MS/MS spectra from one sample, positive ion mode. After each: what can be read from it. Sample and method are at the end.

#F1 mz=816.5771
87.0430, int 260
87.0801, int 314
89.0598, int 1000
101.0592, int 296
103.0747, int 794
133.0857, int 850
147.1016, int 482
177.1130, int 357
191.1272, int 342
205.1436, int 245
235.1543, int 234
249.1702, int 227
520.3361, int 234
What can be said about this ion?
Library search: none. No confident formula. Low-mass fragments fit 89.0598 C4H9O2+, 87.0430 C4H7O2+. Possible markers: 89.0598 (polyethylene glycol unit). The spectrum may be mixed. RT 5.2 min. Collision energy 20.

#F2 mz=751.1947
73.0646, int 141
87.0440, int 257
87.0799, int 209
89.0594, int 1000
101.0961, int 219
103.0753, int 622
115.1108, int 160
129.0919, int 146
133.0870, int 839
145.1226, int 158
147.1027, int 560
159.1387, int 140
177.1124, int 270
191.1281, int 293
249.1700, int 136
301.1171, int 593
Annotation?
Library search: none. Candidate ion formulas, none certain: C30H39O22+, score 0.32. Low-mass fragments fit 89.0594 C4H9O2+, 87.0440 C4H7O2+. Possible markers: 89.0594 (polyethylene glycol unit). The spectrum may be mixed. RT 5.2 min. Collision energy 20.

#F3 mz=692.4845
87.0795, int 195 [C5H11O+]
89.0596, int 1000 [C4H9O2+]
101.0589, int 191 [C5H9O2+]
103.0749, int 396 [C5H11O2+]
133.0873, int 569 [C6H13O3+]
147.1023, int 438 [C7H15O3+]
177.1144, int 221 [C8H17O4+]
191.1285, int 210 [C9H19O4+]
Best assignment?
Ion C32H70NO14+, likely [M+NH4]+ of C32H66O14; structure open. Likely class: Organooxygen compounds. The spectrum may be mixed. RT 5.3 min. Collision energy 20.

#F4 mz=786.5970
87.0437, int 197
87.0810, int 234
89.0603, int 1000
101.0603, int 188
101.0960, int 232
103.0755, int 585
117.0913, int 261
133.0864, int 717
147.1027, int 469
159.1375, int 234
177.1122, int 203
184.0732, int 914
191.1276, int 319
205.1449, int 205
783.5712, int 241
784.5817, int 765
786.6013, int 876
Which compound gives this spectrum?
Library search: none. No confident formula. Low-mass fragments fit 89.0603 C4H9O2+, 87.0437 C4H7O2+. Possible markers: 89.0603 (polyethylene glycol unit). The spectrum may be mixed. RT 5.1 min. Collision energy 20.

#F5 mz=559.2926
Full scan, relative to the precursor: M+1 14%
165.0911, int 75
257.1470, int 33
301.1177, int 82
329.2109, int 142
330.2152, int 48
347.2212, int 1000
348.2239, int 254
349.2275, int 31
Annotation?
Ion C27H44NO11+, likely [M+NH4]+ of C27H40O11; structure open. The selected precursor is its M+1 isotope peak. RT 5.2 min. Collision energy 20.

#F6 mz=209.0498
87.0436, int 1000 [C4H7O2+]
105.0007, int 461 [C3H5O2S+]
119.0175, int 167 [C4H7O2S+ (C3H6O3 lost)]
Identity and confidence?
Ion C7H13O5S+, likely [M+H]+ of C7H12O5S; structure open. RT 5.3 min. Collision energy 20.
Structure candidates for C7H12O5S [M+H]+, most likely first: COC(=O)CCS(=O)CCC(=O)O (in silico), p=0.20; something else, p=0.80

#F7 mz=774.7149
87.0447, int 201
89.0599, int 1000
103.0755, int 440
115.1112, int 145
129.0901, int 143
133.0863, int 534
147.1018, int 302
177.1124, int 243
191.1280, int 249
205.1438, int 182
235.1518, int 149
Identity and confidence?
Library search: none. No confident formula. Low-mass fragments fit 89.0599 C4H9O2+, 87.0447 C4H7O2+. Possible markers: 89.0599 (polyethylene glycol unit). The spectrum may be mixed. RT 5.2 min. Collision energy 20.

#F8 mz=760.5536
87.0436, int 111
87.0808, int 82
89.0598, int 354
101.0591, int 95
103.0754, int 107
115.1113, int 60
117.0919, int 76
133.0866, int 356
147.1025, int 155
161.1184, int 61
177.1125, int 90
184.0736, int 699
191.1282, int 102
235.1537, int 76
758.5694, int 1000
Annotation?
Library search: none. No confident formula. Low-mass fragments fit 89.0598 C4H9O2+, 87.0436 C4H7O2+. Possible markers: 89.0598 (polyethylene glycol unit). The spectrum may be mixed. RT 5.2 min. Collision energy 20.

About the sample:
Species: Homo sapiens
Mass spectrometer: Bruker Impact II QqTOF
Preparation in this study: Serum extracted with methanol and methyl tert-butyl ether, polar phase reconstituted in acetonitrile/water; HILIC (SeQuant ZIC-pHILIC) LC-MS/MS on Bruker Impact II QqTOF, data-dependent acquisition, positive mode.
Sample metadata: material: serum; clinical group: compensated NAFLD-related cirrhosis; method: HILIC; SeQuant ZIC-pHILIC Column; Bruker Impact II QqTOF; chromatography: HILIC; SeQuant ZIC-pHILIC Column
Title: Cirrhosis-related metabolomics study
Repository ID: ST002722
